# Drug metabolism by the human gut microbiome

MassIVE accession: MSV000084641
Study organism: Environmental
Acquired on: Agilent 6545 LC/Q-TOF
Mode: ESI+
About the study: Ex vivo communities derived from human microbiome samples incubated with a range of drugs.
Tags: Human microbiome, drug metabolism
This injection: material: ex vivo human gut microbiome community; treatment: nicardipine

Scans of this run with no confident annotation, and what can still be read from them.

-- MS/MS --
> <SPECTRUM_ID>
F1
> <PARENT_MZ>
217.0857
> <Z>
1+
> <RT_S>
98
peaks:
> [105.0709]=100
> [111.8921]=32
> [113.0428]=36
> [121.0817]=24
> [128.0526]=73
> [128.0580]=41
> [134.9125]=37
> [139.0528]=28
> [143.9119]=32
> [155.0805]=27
Ion formula probably C13H13O3+. Some main peaks are unassigned, so the spectrum may be mixed.

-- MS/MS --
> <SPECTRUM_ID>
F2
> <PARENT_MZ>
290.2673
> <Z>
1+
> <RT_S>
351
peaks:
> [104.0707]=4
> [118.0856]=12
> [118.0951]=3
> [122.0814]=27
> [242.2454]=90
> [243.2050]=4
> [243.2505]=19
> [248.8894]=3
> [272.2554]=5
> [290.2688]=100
C16H36NO3+; most likely C16H35NO3 as [M+H]+. No structure assigned. Confidence 0.77.
Peaks: 290.2688: precursor; 272.2554: C16H34NO2+ (loss of H2O); 242.2454: C15H32NO+ (loss of CH4O2); 122.0814: C4H12NO3+; 118.0856: C5H12NO2+; 104.0707: C4H10NO2+
Ranked candidates for C16H35NO3 [M+H]+: 46% N,N-bis(2-hydroxyethyl)dodecan-1-amine oxide, CCCCCCCCCCCC[N+]([O-])(CCO)CCO; 54% other

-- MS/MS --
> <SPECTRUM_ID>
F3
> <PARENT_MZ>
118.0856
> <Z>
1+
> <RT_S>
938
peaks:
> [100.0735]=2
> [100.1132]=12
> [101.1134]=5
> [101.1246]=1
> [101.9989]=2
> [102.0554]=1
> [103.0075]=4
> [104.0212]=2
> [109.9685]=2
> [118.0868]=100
Ion formula probably C5H12NO2+. This scan alone may not settle the call.

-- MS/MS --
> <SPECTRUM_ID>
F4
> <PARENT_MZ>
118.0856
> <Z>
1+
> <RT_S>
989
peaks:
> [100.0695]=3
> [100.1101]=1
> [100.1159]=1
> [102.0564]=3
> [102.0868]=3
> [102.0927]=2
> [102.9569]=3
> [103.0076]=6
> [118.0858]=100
Ion formula probably C5H12NO2+. This scan alone may not settle the call.
